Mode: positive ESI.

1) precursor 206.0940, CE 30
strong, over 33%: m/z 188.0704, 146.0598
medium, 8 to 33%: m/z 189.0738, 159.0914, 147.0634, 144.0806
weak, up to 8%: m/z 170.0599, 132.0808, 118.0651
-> Small ions: 159.0914 C10H11N2+, 144.0806 C10H10N+. The spectrum may be mixed. tR 405 s.

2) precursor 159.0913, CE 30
strong, over 33%: m/z 159.0914 [C10H11N2+ (precursor)], 132.0807 [C9H10N+ loss of HCN]
medium, 8 to 33%: m/z 130.0649 [C9H8N+ loss of CH3N], 118.0652 [C8H8N+ loss of C2H3N]
weak, up to 8%: m/z 153.9561, 146.9611, 142.0650 [C10H8N+ loss of NH3], 135.9452, 133.0839, 131.9740, 128.9506, 125.0023, 117.9594, 114.0912, 113.9638, 112.0758, 88.9686, 72.0813, 70.0656, 55.9352
-> The ion is C10H11N2+. A better scan would help confirm this. (p = 0.94). tR 405 s.

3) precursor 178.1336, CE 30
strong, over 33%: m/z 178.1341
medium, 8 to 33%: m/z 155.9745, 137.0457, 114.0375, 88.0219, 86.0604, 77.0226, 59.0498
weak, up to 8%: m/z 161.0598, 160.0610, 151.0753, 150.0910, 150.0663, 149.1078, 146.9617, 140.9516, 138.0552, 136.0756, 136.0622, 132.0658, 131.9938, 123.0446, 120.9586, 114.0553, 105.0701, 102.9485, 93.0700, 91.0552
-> Small ions: 149.1078 C9H13N2+, 105.0701 C8H9+, 93.0700 C7H9+. The spectrum may be mixed. tR 414 s.

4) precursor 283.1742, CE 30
strong, over 33%: m/z 89.0601 [C4H9O2+ from *CCOCCO]
medium, 8 to 33%: m/z 133.0858 [C6H13O3+ from *CCOCCOCCO]
weak, up to 8%: m/z 130.0861, 107.0703
-> [M+H]+ of C12H26O7, probably Hexaethylene glycol, OCCOCCOCCOCCOCCOCCO. Likely class: Organooxygen compounds. (p = 0.82). tR 416 s.
Chance of each structure for C12H26O7 [M+H]+: Hexaethylene glycol, OCCOCCOCCOCCOCCOCCO: 82%; other: 18%

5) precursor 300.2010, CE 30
strong, over 33%: m/z 133.0858 [C6H13O3+ from *CCOCCOCCO], 89.0601 [C4H9O2+ from *CCOCCO]
medium, 8 to 33%: m/z 177.1122, 70.0657
weak, up to 8%: m/z 283.1743, 245.0781, 129.1019, 107.0708, 86.0970
-> [M+NH4]+ of C12H26O7, probably Hexaethylene glycol, OCCOCCOCCOCCOCCOCCO. (p = 0.86). tR 418 s.
Chance of each structure for C12H26O7 [M+NH4]+: Hexaethylene glycol, OCCOCCOCCOCCOCCOCCO: 86%; other: 14%

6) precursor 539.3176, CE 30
strong, over 33%: m/z 365.2188 [C18H29N4O4+], 337.2235, 252.1340 [C12H18N3O3+], 211.1429 [C9H17N5O+•], 183.1493 [C10H19N2O+], 155.0813 [C7H11N2O2+], 70.0657 [C4H8N+]
medium, 8 to 33%: m/z 339.2384, 268.1643, 240.1711 [C12H22N3O2+], 129.1026 [C6H13N2O+], 127.0863 [C6H11N2O+], 86.0968 [C5H12N+]
weak, up to 8%: m/z 436.2908, 385.2444 [C18H33N4O5+], 367.2324, 310.2114, 184.1523, 175.1069, 141.0209, 120.0806 [C8H10N+], 110.0712 [C5H8N3+], 84.0812 [C5H10N+], 83.9887, 72.0812 [C4H10N+], 56.0430
-> Best ion formula, uncertain: C25H43N6O7+. (p = 0.62). tR 445 s.

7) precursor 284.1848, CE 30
strong, over 33%: m/z 202.1072 [C9H16NO4+ loss of C6H10], 145.0493 [C6H9O4+], 143.0941, 123.1170 [C9H15+], 81.0704 [C6H9+]
medium, 8 to 33%: m/z 243.1468, 203.1111, 156.1022 [C8H14NO2+], 133.0863, 89.0606, 84.0817 [C5H10N+], 73.0293 [C3H5O2+]
weak, up to 8%: m/z 284.1864 [C15H26NO4+ (precursor)], 227.1403, 197.1296, 184.1337 [C10H18NO2+], 155.8297, 136.0624, 134.0962 [C9H12N+], 102.0918 [C5H12NO+], 95.0863 [C7H11+], 86.0970 [C5H12N+], 70.0660, 61.0563, 58.0659 [C3H8N+], 57.0708 [C4H9+], 52.9179
-> Best ion formula, uncertain: C15H26NO4+. (p = 0.81). tR 450 s.

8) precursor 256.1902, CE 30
strong, over 33%: m/z 256.1902 [C14H26NO3+ (precursor)], 194.1538 [C12H20NO+ loss of C2H6O2]
medium, 8 to 33%: m/z 196.1692 [C12H22NO+ loss of C2H4O2], 140.0681, 60.0815
weak, up to 8%: m/z 238.1792, 195.1573, 182.0965, 81.0339 [C5H5O+]
-> Best ion formula, uncertain: C14H26NO3+. The call may need more than this one scan. (p = 0.78). tR 460 s.

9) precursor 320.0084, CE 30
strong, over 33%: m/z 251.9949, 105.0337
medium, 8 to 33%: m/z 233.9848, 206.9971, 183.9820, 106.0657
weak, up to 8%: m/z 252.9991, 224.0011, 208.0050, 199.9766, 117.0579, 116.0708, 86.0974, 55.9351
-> Small ions: 116.0708 C5H10NO2+, 106.0657 C7H8N+. tR 471 s.

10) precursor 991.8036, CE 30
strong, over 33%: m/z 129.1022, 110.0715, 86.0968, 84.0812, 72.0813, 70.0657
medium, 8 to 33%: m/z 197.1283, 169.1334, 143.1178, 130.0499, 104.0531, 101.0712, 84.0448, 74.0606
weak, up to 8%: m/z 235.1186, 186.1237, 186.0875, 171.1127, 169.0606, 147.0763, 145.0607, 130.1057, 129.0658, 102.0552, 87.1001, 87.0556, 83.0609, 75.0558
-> Small ions: 147.0763 C5H11N2O3+, 145.0607 C5H9N2O3+, 143.1178 C7H15N2O+, 130.0499 C5H8NO3+, 129.1022 C6H13N2O+, 129.0658 C5H9N2O2+, 110.0715 C5H8N3+, 102.0552 C4H8NO2+, 101.0712 C4H9N2O+, 86.0968 C5H12N+, 84.0812 C5H10N+, 84.0448 C4H6NO+, 83.0609 C4H7N2+, 75.0558 C2H7N2O+, 74.0606 C3H8NO+, 72.0813 C4H10N+, 70.0657 C4H8N+. The spectrum may be mixed. tR 485 s.

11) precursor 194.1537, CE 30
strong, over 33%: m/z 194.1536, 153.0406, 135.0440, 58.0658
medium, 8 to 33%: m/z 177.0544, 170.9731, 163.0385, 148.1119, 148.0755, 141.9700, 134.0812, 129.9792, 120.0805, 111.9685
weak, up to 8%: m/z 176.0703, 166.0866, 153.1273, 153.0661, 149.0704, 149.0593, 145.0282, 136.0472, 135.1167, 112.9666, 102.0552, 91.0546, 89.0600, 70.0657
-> Best ion formula, uncertain: C12H20NO+. The call may need more than this one scan. The spectrum may be mixed. tR 493 s.

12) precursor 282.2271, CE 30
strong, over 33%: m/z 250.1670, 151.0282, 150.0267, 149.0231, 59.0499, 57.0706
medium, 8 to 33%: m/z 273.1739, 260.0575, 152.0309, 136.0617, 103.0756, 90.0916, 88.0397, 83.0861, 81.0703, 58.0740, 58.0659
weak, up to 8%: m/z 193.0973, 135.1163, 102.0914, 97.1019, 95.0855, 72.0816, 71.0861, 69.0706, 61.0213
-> Small ions: 97.1019 C7H13+, 90.0916 C4H12NO+, 83.0861 C6H11+, 81.0703 C6H9+, 71.0861 C5H11+. tR 494 s.

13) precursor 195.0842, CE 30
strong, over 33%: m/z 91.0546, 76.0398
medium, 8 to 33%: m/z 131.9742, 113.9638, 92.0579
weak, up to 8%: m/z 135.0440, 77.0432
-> [M+H]+ of C10H11NO3, probably Phenylacetylglycine, O=C(O)CNC(=O)Cc1ccccc1. Likely class: Carboxylic acids and derivatives. The selected precursor is its M+1 isotope peak. (p = 0.86). tR 503 s.

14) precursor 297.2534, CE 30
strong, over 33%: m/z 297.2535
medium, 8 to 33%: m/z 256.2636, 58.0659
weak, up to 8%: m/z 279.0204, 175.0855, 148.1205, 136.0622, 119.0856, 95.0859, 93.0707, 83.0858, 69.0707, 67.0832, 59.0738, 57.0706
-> Small ions: 95.0859 C7H11+, 83.0858 C6H11+. tR 515 s.

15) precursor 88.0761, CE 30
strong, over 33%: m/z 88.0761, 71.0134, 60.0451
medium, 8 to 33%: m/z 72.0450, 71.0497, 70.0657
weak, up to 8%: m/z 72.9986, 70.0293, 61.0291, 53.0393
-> Losses from the precursor: NH3 to 71.0497, H2O to 70.0657, C2H4 to 60.0451. Small ions: 72.0450 C3H6NO+, 71.0497 C4H7O+, 70.0657 C4H8N+. tR 525 s.

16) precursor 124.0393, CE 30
strong, over 33%: m/z 124.0394 [C6H6NO2+ (precursor)]
medium, 8 to 33%: m/z 96.0447 [C5H6NO+ loss of CO], 84.0448, 80.0500 [C5H6N+ loss of CO2]
weak, up to 8%: m/z 112.0395, 107.0607, 97.0766, 97.0479, 97.0402, 97.0288 [C5H5O2+ loss of HCN], 96.0811, 95.0858, 95.0607, 95.0494, 90.0201, 88.0236, 82.0656, 81.0704, 81.0146, 79.0547, 79.0184 [C5H3O+ loss of CH3NO], 68.0501 [C4H6N+ loss of C2O2], 60.9584, 56.9655
-> [M+H]+ of C6H5NO2; best candidate, uncertain: nicotinic acid, O=C(O)c1cccnc1. Likely class: Pyridines and derivatives. (p = 0.58). tR 527 s.
Chance of each structure for C6H5NO2 [M+H]+: nicotinic acid, O=C(O)c1cccnc1: 58%; Isonicotinic acid, O=C(O)c1ccncc1: 7%; other: 35%

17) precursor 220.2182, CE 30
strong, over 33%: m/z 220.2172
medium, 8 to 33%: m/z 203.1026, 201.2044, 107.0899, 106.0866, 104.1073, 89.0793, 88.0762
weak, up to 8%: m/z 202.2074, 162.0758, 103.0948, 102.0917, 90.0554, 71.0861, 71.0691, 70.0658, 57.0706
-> Unknown. tR 580 s.

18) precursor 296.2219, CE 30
strong, over 33%: m/z 296.2219 [C17H30NO3+ (precursor)], 234.1850 [C15H24NO+ loss of C2H6O2]
medium, 8 to 33%: m/z 256.2630, 235.1887, 124.0756 [C7H10NO+]
weak, up to 8%: m/z 236.2010 [C15H26NO+ loss of C2H4O2], 122.0605 [C7H8NO+]
-> Best ion formula, uncertain: C17H30NO3+. (p = 0.83). tR 592 s.

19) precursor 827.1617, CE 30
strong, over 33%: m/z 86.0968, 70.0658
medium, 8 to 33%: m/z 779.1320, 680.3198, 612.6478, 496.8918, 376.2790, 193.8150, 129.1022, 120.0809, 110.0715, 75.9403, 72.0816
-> Small ions: 129.1022 C6H13N2O+, 120.0809 C8H10N+, 110.0715 C5H8N3+, 86.0968 C5H12N+, 70.0658 C4H8N+. tR 599 s.

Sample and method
Species: Mus musculus
MS platform: Thermo Q Exactive Orbitrap
Treatment: unilateral ischemia-reperfusion (UIR)
Material: kidney
Method: positive mode
Strain: C57BL/6
Time: day 21 after surgery
Data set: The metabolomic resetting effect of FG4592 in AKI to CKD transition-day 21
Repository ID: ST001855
